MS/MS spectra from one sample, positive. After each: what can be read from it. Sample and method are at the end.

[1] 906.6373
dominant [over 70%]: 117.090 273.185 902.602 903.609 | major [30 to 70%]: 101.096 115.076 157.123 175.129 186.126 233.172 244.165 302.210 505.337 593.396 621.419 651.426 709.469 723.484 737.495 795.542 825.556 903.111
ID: By mass alone: 157.123 C9H17O2+, 101.096 C6H13O+. RT 8.7 min.

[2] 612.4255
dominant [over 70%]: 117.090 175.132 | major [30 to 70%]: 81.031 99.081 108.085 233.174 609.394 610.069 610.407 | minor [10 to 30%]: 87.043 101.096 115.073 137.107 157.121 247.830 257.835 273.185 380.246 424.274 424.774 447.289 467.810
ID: By mass alone: 137.107 C8H13N2+, 101.096 C6H13O+, 99.081 C6H11O+. RT 8.7 min.

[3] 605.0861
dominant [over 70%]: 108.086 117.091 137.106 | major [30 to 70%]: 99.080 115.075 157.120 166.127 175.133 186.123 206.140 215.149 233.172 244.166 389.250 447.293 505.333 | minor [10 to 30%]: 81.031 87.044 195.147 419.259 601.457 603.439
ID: By mass alone: 137.106 C8H13N2+, 117.091 C6H13O2+, 87.044 C4H7O2+. RT 8.7 min.

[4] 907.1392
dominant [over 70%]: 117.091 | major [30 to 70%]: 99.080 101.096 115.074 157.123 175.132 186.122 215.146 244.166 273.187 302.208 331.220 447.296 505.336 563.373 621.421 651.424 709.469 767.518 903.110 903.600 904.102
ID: By mass alone: 117.091 C6H13O2+, 99.080 C6H11O+. RT 8.7 min.

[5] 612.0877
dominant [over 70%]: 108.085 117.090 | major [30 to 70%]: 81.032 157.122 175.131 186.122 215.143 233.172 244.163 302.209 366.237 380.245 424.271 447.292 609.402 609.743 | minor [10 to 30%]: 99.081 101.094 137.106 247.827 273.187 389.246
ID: By mass alone: 157.122 C9H17O2+, 99.081 C6H11O+. RT 8.7 min.

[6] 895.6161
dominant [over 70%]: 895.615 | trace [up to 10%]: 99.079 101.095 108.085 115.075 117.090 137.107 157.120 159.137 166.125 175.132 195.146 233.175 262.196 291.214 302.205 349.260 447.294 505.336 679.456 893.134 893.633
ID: By mass alone: 137.107 C8H13N2+, 115.075 C6H11O2+. RT 8.7 min.

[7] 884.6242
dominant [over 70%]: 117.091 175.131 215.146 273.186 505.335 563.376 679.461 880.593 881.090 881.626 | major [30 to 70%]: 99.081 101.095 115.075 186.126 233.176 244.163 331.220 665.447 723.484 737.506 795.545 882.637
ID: By mass alone: 117.091 C6H13O2+, 99.081 C6H11O+. RT 8.7 min.

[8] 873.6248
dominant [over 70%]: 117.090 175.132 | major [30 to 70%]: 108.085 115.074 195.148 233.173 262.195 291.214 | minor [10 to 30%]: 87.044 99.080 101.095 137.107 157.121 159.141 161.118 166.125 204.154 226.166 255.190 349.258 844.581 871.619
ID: By mass alone: 137.107 C8H13N2+, 87.044 C4H7O2+. RT 8.7 min.

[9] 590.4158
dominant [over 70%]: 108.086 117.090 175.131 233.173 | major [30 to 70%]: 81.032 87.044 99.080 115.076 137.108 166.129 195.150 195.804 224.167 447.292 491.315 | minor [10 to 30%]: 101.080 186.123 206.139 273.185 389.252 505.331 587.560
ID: By mass alone: 137.108 C8H13N2+, 115.076 C6H11O2+, 87.044 C4H7O2+. RT 8.7 min.

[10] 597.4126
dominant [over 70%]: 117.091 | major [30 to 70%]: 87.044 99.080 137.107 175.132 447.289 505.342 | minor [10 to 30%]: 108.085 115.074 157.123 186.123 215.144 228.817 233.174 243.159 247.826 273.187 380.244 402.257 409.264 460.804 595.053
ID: By mass alone: 157.123 C9H17O2+, 137.107 C8H13N2+, 87.044 C4H7O2+. RT 8.7 min.

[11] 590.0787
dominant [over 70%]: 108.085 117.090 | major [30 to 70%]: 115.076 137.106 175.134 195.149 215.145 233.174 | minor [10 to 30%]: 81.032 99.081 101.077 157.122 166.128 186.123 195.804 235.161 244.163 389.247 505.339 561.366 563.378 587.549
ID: By mass alone: 157.122 C9H17O2+, 115.076 C6H11O2+, 99.081 C6H11O+. RT 8.8 min.

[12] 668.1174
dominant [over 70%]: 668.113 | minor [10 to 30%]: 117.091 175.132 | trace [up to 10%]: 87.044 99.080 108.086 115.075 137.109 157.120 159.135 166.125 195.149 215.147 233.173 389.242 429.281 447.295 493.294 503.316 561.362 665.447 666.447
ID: By mass alone: 117.091 C6H13O2+, 99.080 C6H11O+, 87.044 C4H7O2+. RT 8.8 min.

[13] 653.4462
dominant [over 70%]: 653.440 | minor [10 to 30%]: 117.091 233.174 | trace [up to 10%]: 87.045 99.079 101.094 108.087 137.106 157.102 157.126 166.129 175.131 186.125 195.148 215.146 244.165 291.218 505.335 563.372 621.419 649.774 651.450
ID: Neutral losses: CH4O to 621.419. By mass alone: 117.091 C6H13O2+. RT 8.8 min.

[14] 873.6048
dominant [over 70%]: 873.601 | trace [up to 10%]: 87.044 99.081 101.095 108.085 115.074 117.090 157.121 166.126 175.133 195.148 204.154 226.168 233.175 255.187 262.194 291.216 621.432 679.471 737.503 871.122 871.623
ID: By mass alone: 99.081 C6H11O+, 87.044 C4H7O2+. RT 8.8 min.

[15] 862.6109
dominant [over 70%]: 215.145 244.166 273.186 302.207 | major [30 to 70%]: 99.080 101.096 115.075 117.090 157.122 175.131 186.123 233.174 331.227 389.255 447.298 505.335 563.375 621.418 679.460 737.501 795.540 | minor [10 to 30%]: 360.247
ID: By mass alone: 101.096 C6H13O+, 99.080 C6H11O+. RT 8.8 min.
